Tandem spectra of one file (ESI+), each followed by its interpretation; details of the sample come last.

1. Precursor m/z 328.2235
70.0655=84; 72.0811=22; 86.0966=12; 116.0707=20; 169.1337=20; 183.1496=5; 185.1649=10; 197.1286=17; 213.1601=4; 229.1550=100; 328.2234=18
Tentatively Diprotin B, CC(C)CC(NC(=O)C1CCCN1C(=O)C(N)C(C)C)C(=O)O or a related isomer (C16H29N3O4, [M+H]+). Class: Carboxylic acids and derivatives. Confidence 0.52. Retention time: 224 s.
Structure candidates for C16H29N3O4 [M+H]+, most likely first: Diprotin B, CC(C)CC(NC(=O)C1CCCN1C(=O)C(N)C(C)C)C(=O)O: 30%; CCC(C)C(NC(=O)C1CCCN1C(=O)C(N)C(C)C)C(=O)O: 11%; something else: 59%
Peak formulas, by exact mass: m/z 70.0655 C4H8N+; m/z 72.0811 C4H10N+; m/z 86.0966 C5H12N+; m/z 116.0707 C5H10NO2+; m/z 169.1337 C9H17N2O+ loss of C7H13NO3; m/z 183.1496 C10H19N2O+ loss of C6H11NO3; m/z 185.1649 C10H21N2O+ loss of C6H9NO3; m/z 197.1286 C10H17N2O2+ loss of C6H13NO2; m/z 213.1601 C11H21N2O2+ loss of C5H9NO2; m/z 229.1550 C11H21N2O3+ loss of C5H9NO; m/z 328.2234 precursor

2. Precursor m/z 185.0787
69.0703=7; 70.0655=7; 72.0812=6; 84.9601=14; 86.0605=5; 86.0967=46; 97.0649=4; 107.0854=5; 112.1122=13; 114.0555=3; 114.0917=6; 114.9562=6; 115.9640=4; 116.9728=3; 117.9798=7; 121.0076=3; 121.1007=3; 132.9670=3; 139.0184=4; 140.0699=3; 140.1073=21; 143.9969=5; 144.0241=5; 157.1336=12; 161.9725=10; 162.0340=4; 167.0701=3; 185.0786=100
Small ions: 114.0555 C5H8NO2+, 69.0703 C5H9+. No formula scored well. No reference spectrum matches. Retention time: 220 s.

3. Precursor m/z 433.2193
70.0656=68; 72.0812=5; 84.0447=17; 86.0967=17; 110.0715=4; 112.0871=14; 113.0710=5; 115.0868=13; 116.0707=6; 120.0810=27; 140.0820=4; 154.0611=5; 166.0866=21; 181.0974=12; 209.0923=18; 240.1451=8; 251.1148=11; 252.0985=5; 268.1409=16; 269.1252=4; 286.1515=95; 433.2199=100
C20H29N6O5+; most likely C20H28N6O5 as [M+H]+. No structure assigned. Confidence 0.85. Retention time: 239 s.
Structure candidates, most likely first: N=C(N)NCCCC(NC(=O)C1CCC(=O)N1)C(=O)NC(Cc1ccccc1)C(=O)O as [M+H]+ (in silico): 16%; Glu-Arg-Phe, NC(N)=NCCCC(NC(=O)C(N)CCC(=O)O)C(=O)NC(Cc1ccccc1)C(=O)O as [M+H-H2O]+: 5%; something else: 79%
Peak formulas, by exact mass: m/z 70.0656 C4H8N+; m/z 72.0812 C4H10N+; m/z 84.0447 C4H6NO+; m/z 86.0967 C5H12N+; m/z 110.0715 C5H8N3+; m/z 112.0871 C5H10N3+; m/z 113.0710 C5H9N2O+; m/z 115.0868 C5H11N2O+; m/z 116.0707 C5H10NO2+; m/z 120.0810 C8H10N+; m/z 140.0820 C6H10N3O+; m/z 154.0611 C6H8N3O2+; m/z 166.0866 C9H12NO2+; m/z 181.0974 C9H13N2O2+; m/z 209.0923 C10H13N2O3+; m/z 240.1451 C10H18N5O2+ loss of C10H11NO3; m/z 251.1148 C11H15N4O3+ loss of C9H14N2O2; m/z 252.0985 C11H14N3O4+ loss of C9H15N3O; m/z 268.1409 C11H18N5O3+ loss of C9H11NO2; m/z 269.1252 C11H17N4O4+ loss of C9H12N2O; m/z 286.1515 C11H20N5O4+ loss of C9H9NO; m/z 433.2199 precursor

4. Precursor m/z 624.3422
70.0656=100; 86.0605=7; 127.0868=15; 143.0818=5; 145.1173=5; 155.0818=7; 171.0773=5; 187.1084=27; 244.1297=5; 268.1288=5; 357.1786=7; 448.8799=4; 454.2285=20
Small ions: 155.0818 C7H11N2O2+, 127.0868 C6H11N2O+, 86.0605 C4H8NO+, 70.0656 C4H8N+. No formula scored well. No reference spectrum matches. Retention time: 229 s.

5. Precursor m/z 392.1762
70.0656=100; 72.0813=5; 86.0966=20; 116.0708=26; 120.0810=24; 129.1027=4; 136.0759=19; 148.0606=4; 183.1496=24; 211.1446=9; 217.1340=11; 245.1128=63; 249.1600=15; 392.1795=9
Small ions: 136.0759 C8H10NO+, 120.0810 C8H10N+, 116.0708 C5H10NO2+, 86.0966 C5H12N+, 70.0656 C4H8N+. No formula scored well. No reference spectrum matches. Retention time: 246 s.

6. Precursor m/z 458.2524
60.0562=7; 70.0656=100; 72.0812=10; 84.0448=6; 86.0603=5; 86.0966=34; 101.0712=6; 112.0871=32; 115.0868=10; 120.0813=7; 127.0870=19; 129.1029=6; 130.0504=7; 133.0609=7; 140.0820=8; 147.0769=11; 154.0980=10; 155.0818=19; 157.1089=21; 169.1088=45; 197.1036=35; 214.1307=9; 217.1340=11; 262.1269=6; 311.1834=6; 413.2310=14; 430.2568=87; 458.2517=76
Ion formula probably C22H32N7O4+. Class: Carboxylic acids and derivatives. Confidence 0.80. Retention time: 246 s.
Structure candidates for C22H31N7O4 [M+H]+, most likely first: N=C(N)NCCCC1NC(=O)CNC(=O)C2CCCN2C(=O)C(Cc2ccccc2)NC1=O (in silico): 8%; N=C(N)NCCCC1NC(=O)C(Cc2ccccc2)NC(=O)C2CCCN2C(=O)CNC1=O (in silico): 4%; something else: 88%
Peak formulas, by exact mass: m/z 70.0656 C4H8N+; m/z 72.0812 C4H10N+; m/z 84.0448 C4H6NO+; m/z 86.0603 C4H8NO+; m/z 86.0966 C5H12N+; m/z 101.0712 C4H9N2O+; m/z 112.0871 C5H10N3+; m/z 115.0868 C5H11N2O+; m/z 120.0813 C8H10N+; m/z 127.0870 C6H11N2O+; m/z 129.1029 C6H13N2O+; m/z 130.0504 C5H8NO3+; m/z 133.0609 C4H9N2O3+; m/z 140.0820 C6H10N3O+; m/z 147.0769 C5H11N2O3+; m/z 154.0980 C7H12N3O+; m/z 155.0818 C7H11N2O2+; m/z 157.1089 C6H13N4O+; m/z 169.1088 C7H13N4O+; m/z 197.1036 C8H13N4O2+; m/z 214.1307 C8H16N5O2+; m/z 217.1340 C13H17N2O+; m/z 262.1269 C7H16N7O4+ loss of C15H16; m/z 311.1834 C13H23N6O3+ loss of C9H9NO; m/z 413.2310 C21H29N6O3+ loss of CH3NO; m/z 430.2568 C21H32N7O3+ loss of CO; m/z 458.2517 precursor

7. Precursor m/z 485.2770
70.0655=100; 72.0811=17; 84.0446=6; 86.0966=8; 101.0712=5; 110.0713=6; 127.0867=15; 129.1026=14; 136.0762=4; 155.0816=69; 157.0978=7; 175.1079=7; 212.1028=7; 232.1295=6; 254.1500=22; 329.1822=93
Small ions: 157.0978 C7H13N2O2+, 155.0816 C7H11N2O2+, 129.1026 C6H13N2O+, 127.0867 C6H11N2O+, 110.0713 C5H8N3+, 86.0966 C5H12N+, 84.0446 C4H6NO+, 72.0811 C4H10N+, 70.0655 C4H8N+. Formula candidates: C26H37N4O5+ 0.18. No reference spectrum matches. Retention time: 230 s.

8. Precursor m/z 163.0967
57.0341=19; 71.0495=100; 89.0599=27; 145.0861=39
Likely 1-butyrylglycerol, CCCC(=O)OCC(O)CO (C7H14O4, [M+H]+). Class: Glycerolipids. Confidence 0.77. Retention time: 219 s.
Structure candidates for C7H14O4 [M+H]+, most likely first: 1-butyrylglycerol, CCCC(=O)OCC(O)CO: 77%; something else: 23%
Peak formulas, by exact mass: m/z 57.0341 C3H5O+ loss of C4H10O3; m/z 71.0495 C4H7O+ from *C(=O)CCC; m/z 89.0599 C4H9O2+ from *OC(=O)CCC; m/z 145.0861 C7H13O3+ loss of H2O

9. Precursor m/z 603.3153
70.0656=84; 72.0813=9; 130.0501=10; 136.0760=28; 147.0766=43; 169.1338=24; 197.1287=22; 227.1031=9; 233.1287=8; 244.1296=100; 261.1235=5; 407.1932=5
Likely CC(C)C(N)C(=O)N1CCCC1C(=O)NC(Cc1ccc(O)cc1)C(=O)N1CCCC1C(=O)NC(CCC(N)=O)C(=O)O or a close isomer (C29H42N6O8, [M+H]+). Class: Polypeptides. Confidence 0.79. Retention time: 240 s.
Structure candidates for C29H42N6O8 [M+H]+, most likely first: CC(C)C(N)C(=O)N1CCCC1C(=O)NC(Cc1ccc(O)cc1)C(=O)N1CCCC1C(=O)NC(CCC(N)=O)C(=O)O: 79%; something else: 21%
Peak formulas, by exact mass: m/z 70.0656 C4H8N+; m/z 72.0813 C4H10N+; m/z 130.0501 C5H8NO3+; m/z 136.0760 C8H10NO+; m/z 147.0766 C5H11N2O3+; m/z 169.1338 C9H17N2O+; m/z 197.1287 C10H17N2O2+; m/z 227.1031 C10H15N2O4+; m/z 233.1287 C13H17N2O2+; m/z 244.1296 C10H18N3O4+; m/z 261.1235 C14H17N2O3+; m/z 407.1932 C19H27N4O6+ loss of C10H16N2O2

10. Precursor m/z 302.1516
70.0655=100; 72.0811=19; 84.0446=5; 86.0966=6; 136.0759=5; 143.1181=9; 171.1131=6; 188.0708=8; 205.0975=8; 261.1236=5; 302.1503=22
Ion formula probably C16H20N3O3+. Confidence 0.67. Retention time: 229 s.
Peak formulas, by exact mass: m/z 70.0655 C4H8N+; m/z 72.0811 C4H10N+; m/z 84.0446 C4H6NO+; m/z 86.0966 C5H12N+; m/z 136.0759 C8H10NO+ loss of C8H10N2O2; m/z 143.1181 C7H15N2O+ loss of C9H5NO2; m/z 171.1131 C8H15N2O2+ loss of C8H5NO; m/z 188.0708 C11H10NO2+ loss of C5H10N2O; m/z 205.0975 C11H13N2O2+ loss of C5H7NO; m/z 261.1236 C14H17N2O3+ loss of C2H3N; m/z 302.1503 precursor

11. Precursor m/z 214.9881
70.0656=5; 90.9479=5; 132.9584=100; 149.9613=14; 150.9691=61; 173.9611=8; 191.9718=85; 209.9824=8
Reads as inorganic or metal-containing ion. Confidence 0.80. Retention time: 242 s.

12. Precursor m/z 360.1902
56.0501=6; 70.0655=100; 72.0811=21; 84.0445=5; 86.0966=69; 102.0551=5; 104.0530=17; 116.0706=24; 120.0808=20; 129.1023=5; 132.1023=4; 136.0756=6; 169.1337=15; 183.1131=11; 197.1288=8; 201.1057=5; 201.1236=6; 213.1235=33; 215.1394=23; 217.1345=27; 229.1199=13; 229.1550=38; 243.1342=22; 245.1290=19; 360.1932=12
Small ions: 169.1337 C9H17N2O+, 129.1023 C6H13N2O+, 120.0808 C8H10N+, 116.0706 C5H10NO2+, 102.0551 C4H8NO2+, 86.0966 C5H12N+, 84.0445 C4H6NO+, 72.0811 C4H10N+, 70.0655 C4H8N+, 56.0501 C3H6N+. No formula scored well. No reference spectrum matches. Retention time: 235 s.

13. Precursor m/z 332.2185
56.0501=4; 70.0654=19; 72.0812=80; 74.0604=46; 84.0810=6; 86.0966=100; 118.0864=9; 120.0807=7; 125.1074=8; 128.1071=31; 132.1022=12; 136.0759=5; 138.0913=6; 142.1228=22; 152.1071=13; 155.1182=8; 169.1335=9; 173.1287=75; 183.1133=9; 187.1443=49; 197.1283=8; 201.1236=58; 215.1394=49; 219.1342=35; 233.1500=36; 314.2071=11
C15H30N3O5+; most likely C15H29N3O5 as [M+H]+. No structure assigned. Class: Polypeptides. Confidence 1.00. Retention time: 238 s.
Structure candidates for C15H29N3O5 [M+H]+, most likely first: Leu-Thr-Val, CC(C)CC(N)C(=O)NC(C(=O)NC(C(=O)O)C(C)C)C(C)O: 7%; Val-Thr-Leu, CC(C)CC(NC(=O)C(NC(=O)C(N)C(C)C)C(C)O)C(=O)O: 7%; something else: 86%
Peak formulas, by exact mass: m/z 56.0501 C3H6N+; m/z 70.0654 C4H8N+; m/z 72.0812 C4H10N+; m/z 74.0604 C3H8NO+; m/z 84.0810 C5H10N+; m/z 86.0966 C5H12N+; m/z 118.0864 C5H12NO2+; m/z 120.0807 C8H10N+; m/z 125.1074 C7H13N2+; m/z 128.1071 C7H14NO+; m/z 132.1022 C6H14NO2+; m/z 136.0759 C8H10NO+ loss of C7H20N2O4; m/z 138.0913 C8H12NO+ loss of C7H18N2O4; m/z 142.1228 C8H16NO+ loss of C7H14N2O4; m/z 152.1071 C9H14NO+ loss of C6H16N2O4; m/z 155.1182 C8H15N2O+ loss of C7H15NO4; m/z 169.1335 C9H17N2O+ loss of C6H13NO4; m/z 173.1287 C8H17N2O2+ loss of C7H13NO3; m/z 183.1133 C9H15N2O2+ loss of C6H15NO3; m/z 187.1443 C9H19N2O2+ loss of C6H11NO3; m/z 197.1283 C10H17N2O2+ loss of C5H13NO3; m/z 201.1236 C9H17N2O3+ loss of C6H13NO2; m/z 215.1394 C10H19N2O3+ loss of C5H11NO2; m/z 219.1342 C9H19N2O4+ loss of C6H11NO; m/z 233.1500 C10H21N2O4+ loss of C5H9NO; m/z 314.2071 C15H28N3O4+ loss of H2O

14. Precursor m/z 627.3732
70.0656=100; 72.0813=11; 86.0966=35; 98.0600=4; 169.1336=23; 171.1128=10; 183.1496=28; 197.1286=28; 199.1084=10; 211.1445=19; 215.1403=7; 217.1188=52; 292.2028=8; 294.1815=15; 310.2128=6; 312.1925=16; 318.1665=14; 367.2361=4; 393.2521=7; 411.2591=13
Tentatively CCC(C)C(NC(=O)C1CCCN1C(=O)C(N)C(C)C)C(=O)NC(C(=O)N1CCCC1C(=O)NC(C(=O)O)C(C)O)C(C)O or a related isomer (C29H50N6O9, [M+H]+). Class: Polypeptides. Confidence 0.52. Retention time: 248 s.
Structure candidates for C29H50N6O9 [M+H]+, most likely first: CCC(C)C(NC(=O)C1CCCN1C(=O)C(N)C(C)C)C(=O)NC(C(=O)N1CCCC1C(=O)NC(C(=O)O)C(C)O)C(C)O: 12%; CC(C)CC(NC(=O)C1CCCN1C(=O)C(N)C(C)C)C(=O)NC(C(=O)N1CCCC1C(=O)NC(C(=O)O)C(C)O)C(C)O (in silico): 3%; something else: 85%
Peak formulas, by exact mass: m/z 70.0656 C4H8N+; m/z 72.0813 C4H10N+; m/z 86.0966 C5H12N+; m/z 98.0600 C5H8NO+; m/z 169.1336 C9H17N2O+; m/z 171.1128 C8H15N2O2+; m/z 183.1496 C10H19N2O+; m/z 197.1286 C10H17N2O2+; m/z 199.1084 C9H15N2O3+; m/z 211.1445 C11H19N2O2+; m/z 215.1403 C10H19N2O3+; m/z 217.1188 C9H17N2O4+; m/z 292.2028 C16H26N3O2+; m/z 294.1815 C15H24N3O3+; m/z 310.2128 C16H28N3O3+; m/z 312.1925 C15H26N3O4+; m/z 318.1665 C13H24N3O6+

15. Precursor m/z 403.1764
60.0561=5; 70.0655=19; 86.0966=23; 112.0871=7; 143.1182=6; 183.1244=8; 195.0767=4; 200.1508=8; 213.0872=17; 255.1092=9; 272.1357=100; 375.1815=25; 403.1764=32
Ion formula probably C15H27N6O5S+. Confidence 0.64. Retention time: 237 s.
Structure candidates for C15H28N6O6S [M+H-H2O]+, most likely first: Arg-Asp-Met, CSCCC(NC(=O)C(CC(=O)O)NC(=O)C(N)CCCN=C(N)N)C(=O)O: 47%; something else: 53%
Peak formulas, by exact mass: m/z 70.0655 C4H8N+; m/z 86.0966 C5H12N+; m/z 112.0871 C5H10N3+; m/z 143.1182 C7H15N2O+; m/z 183.1244 C8H15N4O+; m/z 195.0767 C9H11N2O3+; m/z 200.1508 C8H18N5O+; m/z 213.0872 C9H13N2O4+ loss of C6H14N4OS; m/z 255.1092 C10H15N4O4+ loss of C5H12N2OS; m/z 272.1357 C10H18N5O4+ loss of C5H9NOS; m/z 375.1815 C14H27N6O4S+ loss of CO; m/z 403.1764 precursor

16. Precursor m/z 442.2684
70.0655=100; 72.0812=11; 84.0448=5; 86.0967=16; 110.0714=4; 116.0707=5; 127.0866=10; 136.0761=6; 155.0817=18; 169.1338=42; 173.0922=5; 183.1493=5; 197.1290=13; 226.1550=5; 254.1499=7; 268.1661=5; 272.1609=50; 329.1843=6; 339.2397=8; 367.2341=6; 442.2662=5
Tentatively CCC(C)C(N)C(=O)N1CCCC1C(=O)NCC(=O)NC(C(=O)NCC(=O)O)C(C)C or a related isomer (C20H35N5O6, [M+H]+). Class: Polypeptides. Confidence 0.51. Retention time: 240 s.
Peak formulas, by exact mass: m/z 70.0655 C4H8N+; m/z 72.0812 C4H10N+; m/z 84.0448 C4H6NO+; m/z 86.0967 C5H12N+; m/z 110.0714 C5H8N3+; m/z 116.0707 C5H10NO2+; m/z 127.0866 C6H11N2O+; m/z 136.0761 C8H10NO+; m/z 155.0817 C7H11N2O2+; m/z 169.1338 C9H17N2O+; m/z 173.0922 C7H13N2O3+; m/z 183.1493 C10H19N2O+; m/z 197.1290 C10H17N2O2+; m/z 226.1550 C11H20N3O2+; m/z 254.1499 C12H20N3O3+ loss of C8H16N2O3; m/z 268.1661 C13H22N3O3+ loss of C7H14N2O3; m/z 272.1609 C12H22N3O4+ loss of C8H14N2O2; m/z 339.2397 C17H31N4O3+ loss of C3H5NO3; m/z 367.2341 C18H31N4O4+ loss of C2H5NO2; m/z 442.2662 precursor

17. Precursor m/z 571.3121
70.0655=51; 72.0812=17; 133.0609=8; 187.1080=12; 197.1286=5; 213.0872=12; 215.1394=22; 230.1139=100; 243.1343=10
Small ions: 72.0812 C4H10N+, 70.0655 C4H8N+. No formula scored well. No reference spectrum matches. Retention time: 221 s.

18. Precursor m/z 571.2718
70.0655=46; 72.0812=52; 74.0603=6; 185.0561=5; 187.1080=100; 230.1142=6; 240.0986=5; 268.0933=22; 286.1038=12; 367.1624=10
Ion formula probably C24H39N6O10+. Confidence 0.64. Retention time: 235 s.
Peak formulas, by exact mass: m/z 70.0655 C4H8N+; m/z 72.0812 C4H10N+; m/z 74.0603 C3H8NO+; m/z 185.0561 C7H9N2O4+; m/z 187.1080 C8H15N2O3+; m/z 230.1142 C9H16N3O4+; m/z 240.0986 C10H14N3O4+; m/z 268.0933 C11H14N3O5+; m/z 286.1038 C11H16N3O6+; m/z 367.1624 C16H23N4O6+

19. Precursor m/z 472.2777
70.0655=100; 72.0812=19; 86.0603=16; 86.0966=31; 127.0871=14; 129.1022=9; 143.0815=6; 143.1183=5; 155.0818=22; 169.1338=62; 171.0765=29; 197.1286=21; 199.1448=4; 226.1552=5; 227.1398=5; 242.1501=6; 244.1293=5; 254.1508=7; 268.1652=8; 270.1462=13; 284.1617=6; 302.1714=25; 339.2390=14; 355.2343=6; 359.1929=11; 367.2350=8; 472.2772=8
C21H38N5O7+; most likely C21H37N5O7 as [M+H]+. No structure assigned. A better scan would help confirm this. Confidence 0.86. Retention time: 226 s.
Peak formulas, by exact mass: m/z 70.0655 C4H8N+; m/z 72.0812 C4H10N+; m/z 86.0603 C4H8NO+; m/z 86.0966 C5H12N+; m/z 127.0871 C6H11N2O+; m/z 129.1022 C6H13N2O+; m/z 143.0815 C6H11N2O2+; m/z 143.1183 C7H15N2O+; m/z 155.0818 C7H11N2O2+; m/z 169.1338 C9H17N2O+; m/z 171.0765 C7H11N2O3+; m/z 197.1286 C10H17N2O2+; m/z 199.1448 C10H19N2O2+; m/z 226.1552 C11H20N3O2+; m/z 227.1398 C11H19N2O3+; m/z 242.1501 C11H20N3O3+; m/z 244.1293 C10H18N3O4+; m/z 254.1508 C12H20N3O3+; m/z 268.1652 C13H22N3O3+; m/z 284.1617 C13H22N3O4+ loss of C8H16N2O3; m/z 302.1714 C13H24N3O5+ loss of C8H14N2O2; m/z 355.2343 C17H31N4O4+ loss of C4H7NO3; m/z 359.1929 C15H27N4O6+ loss of C6H11NO; m/z 367.2350 C18H31N4O4+ loss of C3H7NO3; m/z 472.2772 precursor

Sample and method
Source: Bacteroides thetaiotaomicron
Instrument: Q Exactive
Preparation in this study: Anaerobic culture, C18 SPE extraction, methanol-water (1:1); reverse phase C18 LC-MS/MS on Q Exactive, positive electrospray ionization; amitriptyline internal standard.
Extract: C18 SPE, methanol-water (1:1)
Method: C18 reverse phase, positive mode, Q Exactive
Time: 0 h
Treatment: Cheese extract
Strain: VPI-5482
Medium: PSB
Study: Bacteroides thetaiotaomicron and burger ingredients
Tags: anaerobic bacteria, human gut microbiome, food ingredients, burger
Repository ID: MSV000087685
